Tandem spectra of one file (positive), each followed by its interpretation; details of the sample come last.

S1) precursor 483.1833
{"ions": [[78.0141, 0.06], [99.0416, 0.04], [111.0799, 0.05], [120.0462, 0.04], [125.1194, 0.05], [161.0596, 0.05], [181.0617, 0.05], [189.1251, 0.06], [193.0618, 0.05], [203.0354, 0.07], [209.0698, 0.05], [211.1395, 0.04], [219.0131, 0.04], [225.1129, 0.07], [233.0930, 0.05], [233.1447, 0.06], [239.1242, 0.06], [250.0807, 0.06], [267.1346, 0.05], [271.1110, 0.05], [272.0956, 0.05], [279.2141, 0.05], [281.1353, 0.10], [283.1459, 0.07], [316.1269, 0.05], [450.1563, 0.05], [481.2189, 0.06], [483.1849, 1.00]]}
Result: [M+Na]+ of C21H32O11; a weak lead is CC(CCc1ccc(O)cc1)OC1OC(COC2OCC(O)(CO)C2O)C(O)C(O)C1O or something close to it. This ion alone may not settle the call. Confidence 0.53. Elutes at 155 s.
Assigned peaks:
m/z 99.0416 C3H8NaO2+
m/z 161.0596 C10H9O2+
m/z 181.0617 C11H10NaO+
m/z 189.1251 C11H18NaO+
m/z 203.0354 C11H7O4+
m/z 225.1129 C12H17O4+
m/z 239.1242 C11H20NaO4+
m/z 267.1346 C16H20NaO2+
m/z 483.1849 C21H32NaO11+ precursor

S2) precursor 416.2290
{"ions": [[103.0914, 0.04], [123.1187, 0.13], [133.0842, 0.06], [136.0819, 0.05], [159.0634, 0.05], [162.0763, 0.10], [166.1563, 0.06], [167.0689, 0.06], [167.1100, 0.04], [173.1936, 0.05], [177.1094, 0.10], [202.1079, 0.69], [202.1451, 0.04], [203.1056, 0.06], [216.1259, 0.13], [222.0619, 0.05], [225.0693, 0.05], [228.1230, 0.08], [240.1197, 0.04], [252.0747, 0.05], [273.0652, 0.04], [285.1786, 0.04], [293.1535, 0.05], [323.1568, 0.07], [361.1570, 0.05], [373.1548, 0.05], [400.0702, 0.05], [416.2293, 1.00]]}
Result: C20H34NO8+; most likely C20H33NO8 as [M+H]+. No structure assigned. This scan alone may not settle the call. Confidence 0.90. Elutes at 155 s.
Ranked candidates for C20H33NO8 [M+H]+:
0.14 COC(=O)CCC(=O)OCCN1C(C)(C)CC(OC(=O)CCC(=O)O)CC1(C)C (in silico)
0.86 other
Assigned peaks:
m/z 123.1187 C9H15+
m/z 133.0842 C6H13O3+
m/z 159.0634 C7H11O4+
m/z 162.0763 C6H12NO4+
m/z 167.0689 C9H11O3+
m/z 202.1079 C9H16NO4+
m/z 202.1451 C10H20NO3+
m/z 203.1056 C13H15O2+
m/z 222.0619 C7H12NO7+ loss of C13H22O
m/z 228.1230 C11H18NO4+ loss of C9H16O4
m/z 416.2293 C20H34NO8+ precursor

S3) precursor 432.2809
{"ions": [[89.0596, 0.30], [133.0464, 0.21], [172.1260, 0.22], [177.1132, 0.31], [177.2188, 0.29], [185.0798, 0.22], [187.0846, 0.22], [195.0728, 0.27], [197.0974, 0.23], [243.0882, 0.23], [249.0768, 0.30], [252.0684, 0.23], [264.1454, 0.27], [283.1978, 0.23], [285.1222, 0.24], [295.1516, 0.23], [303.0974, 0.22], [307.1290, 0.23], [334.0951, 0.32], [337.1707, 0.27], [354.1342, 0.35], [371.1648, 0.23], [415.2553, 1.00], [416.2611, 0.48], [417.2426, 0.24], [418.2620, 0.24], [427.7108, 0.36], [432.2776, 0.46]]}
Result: Ion formula C18H42NO10+; adduct and structure open. This scan alone may not settle the call. Some main peaks are unassigned, so the spectrum may be mixed. Elutes at 156 s.

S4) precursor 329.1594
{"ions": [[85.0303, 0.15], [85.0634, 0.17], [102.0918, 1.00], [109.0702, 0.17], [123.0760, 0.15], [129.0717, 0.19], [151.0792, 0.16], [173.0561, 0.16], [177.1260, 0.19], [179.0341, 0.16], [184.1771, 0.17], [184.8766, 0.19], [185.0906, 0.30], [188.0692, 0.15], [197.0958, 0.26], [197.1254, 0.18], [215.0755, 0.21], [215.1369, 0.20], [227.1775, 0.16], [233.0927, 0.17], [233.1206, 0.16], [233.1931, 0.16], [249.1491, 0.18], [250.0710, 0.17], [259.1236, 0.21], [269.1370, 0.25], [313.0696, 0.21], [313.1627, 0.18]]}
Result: Ion formula probably C16H25O7+. This scan alone may not settle the call. Some main peaks are unassigned, so the spectrum may be mixed. Elutes at 156 s.

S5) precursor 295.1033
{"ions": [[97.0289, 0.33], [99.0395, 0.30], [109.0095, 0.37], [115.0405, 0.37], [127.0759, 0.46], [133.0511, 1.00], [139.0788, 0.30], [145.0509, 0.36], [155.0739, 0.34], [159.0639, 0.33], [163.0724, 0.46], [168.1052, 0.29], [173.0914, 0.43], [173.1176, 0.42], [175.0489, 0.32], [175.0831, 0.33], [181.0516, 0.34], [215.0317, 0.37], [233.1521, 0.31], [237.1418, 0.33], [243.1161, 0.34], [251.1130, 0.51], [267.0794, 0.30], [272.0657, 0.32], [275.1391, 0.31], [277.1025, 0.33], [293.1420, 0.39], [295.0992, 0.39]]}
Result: Ion formula probably C11H19O9+. This scan alone may not settle the call. Some main peaks are unassigned, so the spectrum may be mixed. Elutes at 156 s.

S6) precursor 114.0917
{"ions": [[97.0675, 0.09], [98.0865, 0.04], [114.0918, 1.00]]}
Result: Ion formula probably C6H12NO+. This scan alone may not settle the call. Elutes at 156 s.

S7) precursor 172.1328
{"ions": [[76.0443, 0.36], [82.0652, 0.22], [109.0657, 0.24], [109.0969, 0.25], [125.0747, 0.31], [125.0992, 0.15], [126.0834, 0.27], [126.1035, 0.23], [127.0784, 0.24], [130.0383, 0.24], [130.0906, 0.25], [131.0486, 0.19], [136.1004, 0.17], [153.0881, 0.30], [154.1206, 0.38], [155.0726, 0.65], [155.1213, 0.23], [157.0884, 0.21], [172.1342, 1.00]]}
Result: C9H18NO2+; most likely C9H17NO2 as [M+H]+. No structure assigned. Some main peaks are unassigned, so the spectrum may be mixed. Elutes at 156 s.

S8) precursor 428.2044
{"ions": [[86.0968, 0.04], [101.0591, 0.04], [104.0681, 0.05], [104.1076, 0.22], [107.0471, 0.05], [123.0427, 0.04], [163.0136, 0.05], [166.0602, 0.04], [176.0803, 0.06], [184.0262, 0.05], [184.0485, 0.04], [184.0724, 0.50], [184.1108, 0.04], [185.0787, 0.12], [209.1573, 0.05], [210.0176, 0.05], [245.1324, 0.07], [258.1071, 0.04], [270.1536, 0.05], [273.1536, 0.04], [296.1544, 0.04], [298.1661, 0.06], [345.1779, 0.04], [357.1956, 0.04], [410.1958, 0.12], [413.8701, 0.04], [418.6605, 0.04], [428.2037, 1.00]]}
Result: Tentatively the lipid LPC 9:1;O2 (C17H34NO9P, [M+H]+). Confidence 0.54. Elutes at 157 s.
Assigned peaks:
m/z 86.0968 C5H12N+
m/z 101.0591 C5H9O2+
m/z 104.1076 C5H14NO+
m/z 123.0427 C7H7O2+
m/z 184.0262 C7H6NO5+
m/z 184.0724 C5H15NO4P+
m/z 298.1661 C15H24NO5+ loss of C2H11O4P
m/z 410.1958 C17H33NO8P+ loss of H2O
m/z 428.2037 C17H35NO9P+ precursor

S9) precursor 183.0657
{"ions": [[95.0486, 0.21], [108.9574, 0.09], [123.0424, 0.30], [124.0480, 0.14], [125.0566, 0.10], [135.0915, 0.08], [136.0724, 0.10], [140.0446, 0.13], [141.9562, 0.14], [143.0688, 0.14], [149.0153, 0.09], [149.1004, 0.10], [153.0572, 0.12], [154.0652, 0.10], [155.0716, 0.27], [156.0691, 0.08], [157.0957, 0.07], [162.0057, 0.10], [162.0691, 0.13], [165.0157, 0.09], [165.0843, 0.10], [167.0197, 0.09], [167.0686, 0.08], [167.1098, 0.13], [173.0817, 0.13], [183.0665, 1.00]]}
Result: C9H11O4+; most likely C9H10O4 as [M+H]+. No structure assigned. Elutes at 158 s.

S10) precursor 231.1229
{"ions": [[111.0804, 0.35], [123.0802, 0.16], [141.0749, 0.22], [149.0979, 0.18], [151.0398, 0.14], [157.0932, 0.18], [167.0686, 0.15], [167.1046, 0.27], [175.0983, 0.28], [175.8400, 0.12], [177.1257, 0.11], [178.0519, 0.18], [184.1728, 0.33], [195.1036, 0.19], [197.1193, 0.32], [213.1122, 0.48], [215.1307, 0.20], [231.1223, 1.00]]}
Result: Ion formula probably C11H19O5+. This scan alone may not settle the call. Confidence 0.84. Elutes at 158 s.
Assigned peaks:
m/z 111.0804 C7H11O+ loss of C4H8O4
m/z 123.0802 C8H11O+ loss of C3H8O4
m/z 149.0979 C10H13O+ loss of CH6O4
m/z 151.0398 C8H7O3+ loss of C3H12O2
m/z 167.0686 C9H11O3+ loss of C2H8O2
m/z 175.0983 C8H15O4+ loss of C3H4O
m/z 195.1036 C11H15O3+ loss of 2 H2O
m/z 213.1122 C11H17O4+ loss of H2O
m/z 231.1223 C11H19O5+ precursor

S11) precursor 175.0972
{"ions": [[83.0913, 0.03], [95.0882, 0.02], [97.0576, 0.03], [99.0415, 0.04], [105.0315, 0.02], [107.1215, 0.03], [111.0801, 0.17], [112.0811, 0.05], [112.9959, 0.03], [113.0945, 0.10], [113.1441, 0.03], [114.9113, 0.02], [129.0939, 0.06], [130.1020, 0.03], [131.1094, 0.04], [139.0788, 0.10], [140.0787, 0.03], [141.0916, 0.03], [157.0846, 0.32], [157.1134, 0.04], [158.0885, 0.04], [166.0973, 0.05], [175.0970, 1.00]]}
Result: C8H15O4+; most likely C8H14O4 as [M+H]+. No structure assigned. Confidence 0.71. Elutes at 160 s.
Ranked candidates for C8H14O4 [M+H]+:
0.05 2-[(2S,3R)-2-hydroxy-2-methyloxolan-3-yl]propanoic acid, CC(C(=O)O)C1CCOC1(C)O
0.05 2-hydroxy-6,6-dimethyloxane-2-carboxylic acid, CC1(C)CCCC(O)(C(=O)O)O1
0.90 other
Assigned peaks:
m/z 111.0801 C7H11O+ loss of CH2O2 + H2O
m/z 113.0945 C7H13O+ loss of CH2O3
m/z 157.0846 C8H13O3+ loss of H2O
m/z 175.0970 C8H15O4+ precursor

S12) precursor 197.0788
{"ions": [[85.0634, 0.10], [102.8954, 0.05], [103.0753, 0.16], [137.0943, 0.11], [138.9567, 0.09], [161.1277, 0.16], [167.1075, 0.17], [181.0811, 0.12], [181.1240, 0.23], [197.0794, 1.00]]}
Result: Ion formula probably C8H14NaO4+. This scan alone may not settle the call. Elutes at 160 s.

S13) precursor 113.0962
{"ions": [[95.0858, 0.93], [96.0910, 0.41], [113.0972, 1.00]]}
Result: C7H13O+; most likely C7H12O as [M+H]+. No structure assigned. This scan alone may not settle the call. Confidence 0.76. Elutes at 162 s.
Ranked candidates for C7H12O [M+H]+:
0.12 2-methylcyclohexanone, CC1CCCCC1=O
0.88 other
Assigned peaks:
m/z 95.0858 C7H11+ loss of H2O
m/z 113.0972 C7H13O+ precursor

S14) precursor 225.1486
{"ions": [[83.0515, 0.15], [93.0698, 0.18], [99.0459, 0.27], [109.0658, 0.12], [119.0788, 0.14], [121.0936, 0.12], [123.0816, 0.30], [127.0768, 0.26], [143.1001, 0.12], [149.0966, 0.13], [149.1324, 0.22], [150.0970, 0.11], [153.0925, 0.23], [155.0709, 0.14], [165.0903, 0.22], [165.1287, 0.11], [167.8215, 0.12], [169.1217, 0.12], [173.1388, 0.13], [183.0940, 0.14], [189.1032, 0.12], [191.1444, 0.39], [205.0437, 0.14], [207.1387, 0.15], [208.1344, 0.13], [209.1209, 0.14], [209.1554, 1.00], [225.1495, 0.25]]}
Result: Ion formula probably C13H21O3+. Elutes at 162 s.

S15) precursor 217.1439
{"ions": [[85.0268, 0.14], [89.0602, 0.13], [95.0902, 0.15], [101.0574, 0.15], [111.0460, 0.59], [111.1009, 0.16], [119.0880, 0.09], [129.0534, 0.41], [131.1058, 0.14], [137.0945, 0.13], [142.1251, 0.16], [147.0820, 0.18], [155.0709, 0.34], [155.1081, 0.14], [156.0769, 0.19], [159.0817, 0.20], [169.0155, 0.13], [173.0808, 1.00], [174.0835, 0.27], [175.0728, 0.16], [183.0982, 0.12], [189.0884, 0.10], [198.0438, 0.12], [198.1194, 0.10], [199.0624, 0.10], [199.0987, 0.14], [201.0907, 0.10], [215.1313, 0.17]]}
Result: Ion formula probably C11H21O4+. The call may need more than this one scan. Confidence 0.60. Elutes at 163 s.
Assigned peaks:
m/z 85.0268 C4H5O2+ loss of C7H16O2
m/z 89.0602 C4H9O2+ loss of C7H12O2
m/z 111.0460 C6H7O2+ loss of C5H14O2
m/z 129.0534 C6H9O3+ loss of C5H12O
m/z 131.1058 C7H15O2+ loss of C4H6O2
m/z 137.0945 C9H13O+ loss of C2H8O3
m/z 147.0820 C10H11O+ loss of CH10O3
m/z 155.0709 C8H11O3+ loss of C3H10O
m/z 155.1081 C9H15O2+ loss of C2H6O2
m/z 173.0808 C8H13O4+ loss of C3H8

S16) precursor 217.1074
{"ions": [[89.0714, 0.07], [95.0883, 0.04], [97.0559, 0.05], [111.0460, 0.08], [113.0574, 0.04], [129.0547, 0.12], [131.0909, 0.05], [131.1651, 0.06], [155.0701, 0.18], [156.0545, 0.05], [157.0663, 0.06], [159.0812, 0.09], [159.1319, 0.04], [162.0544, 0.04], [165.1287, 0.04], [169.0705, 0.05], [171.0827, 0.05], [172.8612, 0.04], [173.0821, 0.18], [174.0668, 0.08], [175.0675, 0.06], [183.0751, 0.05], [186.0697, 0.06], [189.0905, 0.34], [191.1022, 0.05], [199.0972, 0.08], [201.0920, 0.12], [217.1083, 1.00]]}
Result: Ion formula probably C9H14N4NaO+. This scan alone may not settle the call. Elutes at 164 s.

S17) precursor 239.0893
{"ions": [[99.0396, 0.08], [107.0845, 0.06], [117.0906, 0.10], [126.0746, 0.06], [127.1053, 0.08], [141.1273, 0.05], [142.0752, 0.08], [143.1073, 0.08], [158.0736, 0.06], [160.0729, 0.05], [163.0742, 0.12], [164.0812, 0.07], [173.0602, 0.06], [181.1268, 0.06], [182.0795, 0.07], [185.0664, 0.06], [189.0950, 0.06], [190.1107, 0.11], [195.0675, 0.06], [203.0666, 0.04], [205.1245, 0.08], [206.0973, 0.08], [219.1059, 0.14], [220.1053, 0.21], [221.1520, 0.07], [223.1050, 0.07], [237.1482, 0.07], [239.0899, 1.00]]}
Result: Ion formula C10H16NaO5+; adduct and structure open. This ion alone may not settle the call. Elutes at 164 s.

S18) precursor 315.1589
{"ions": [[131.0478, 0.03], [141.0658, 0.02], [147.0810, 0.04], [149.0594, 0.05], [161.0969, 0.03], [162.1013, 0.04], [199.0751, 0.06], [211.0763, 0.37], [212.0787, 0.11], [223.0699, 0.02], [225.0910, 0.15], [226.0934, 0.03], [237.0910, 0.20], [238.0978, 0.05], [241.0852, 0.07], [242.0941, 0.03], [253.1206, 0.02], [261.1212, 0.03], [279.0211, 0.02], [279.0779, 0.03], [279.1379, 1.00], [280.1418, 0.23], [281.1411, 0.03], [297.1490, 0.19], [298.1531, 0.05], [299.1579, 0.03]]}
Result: [M+H]+ of C19H22O4; a weak lead is Oc1ccc2cc1Oc1ccc(cc1)CCC(O)CC(O)CC2 or something close to it. Confidence 0.51. Elutes at 165 s.
Ranked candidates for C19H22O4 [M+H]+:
0.32 Oc1ccc2cc1Oc1ccc(cc1)CCC(O)CC(O)CC2
0.04 Oc1ccc2cc1Oc1ccc(cc1)CCCCC(O)C(O)C2 (in silico)
0.04 Oc1ccc2cc1Oc1ccc(cc1)C(O)CCCC(O)CC2
0.03 Oc1ccc2cc1Oc1ccc(cc1)C(O)CC(O)CCCC2
0.57 other
Assigned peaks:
m/z 149.0594 C9H9O2+ loss of C10H14O2
m/z 199.0751 C13H11O2+ loss of C6H12O2
m/z 211.0763 C14H11O2+ loss of C5H12O2
m/z 225.0910 C15H13O2+ loss of C4H10O2
m/z 237.0910 C16H13O2+ loss of C3H10O2
m/z 241.0852 C15H13O3+ loss of C4H10O
m/z 279.1379 C19H19O2+ loss of 2 H2O
m/z 297.1490 C19H21O3+ loss of H2O

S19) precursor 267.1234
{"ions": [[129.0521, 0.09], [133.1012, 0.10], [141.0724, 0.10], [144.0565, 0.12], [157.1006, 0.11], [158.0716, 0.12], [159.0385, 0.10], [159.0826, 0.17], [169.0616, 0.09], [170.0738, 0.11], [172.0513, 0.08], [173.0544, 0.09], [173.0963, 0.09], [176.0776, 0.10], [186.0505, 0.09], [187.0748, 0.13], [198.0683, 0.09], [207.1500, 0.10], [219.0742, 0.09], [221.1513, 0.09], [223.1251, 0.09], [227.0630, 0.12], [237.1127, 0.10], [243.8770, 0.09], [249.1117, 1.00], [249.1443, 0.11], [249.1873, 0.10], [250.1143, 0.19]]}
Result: Ion formula probably C14H19O5+. This scan alone may not settle the call. Confidence 0.80. Elutes at 166 s.
Assigned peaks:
m/z 133.1012 C10H13+ loss of C4H6O5
m/z 157.1006 C12H13+ loss of C2H6O5
m/z 173.0963 C12H13O+ loss of C2H6O4
m/z 187.0748 C12H11O2+ loss of C2H8O3
m/z 237.1127 C13H17O4+ loss of CH2O
m/z 249.1117 C14H17O4+ loss of H2O

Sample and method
Species: Homo sapiens
MS platform: maXis
Study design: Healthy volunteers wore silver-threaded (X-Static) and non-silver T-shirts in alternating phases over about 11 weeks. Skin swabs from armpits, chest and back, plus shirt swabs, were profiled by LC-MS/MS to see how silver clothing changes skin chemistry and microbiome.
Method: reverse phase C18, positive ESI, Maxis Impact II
Time: Week 11
Clinical group: healthy
Material: skin swab, armpit
Project: Lululemon clothes study
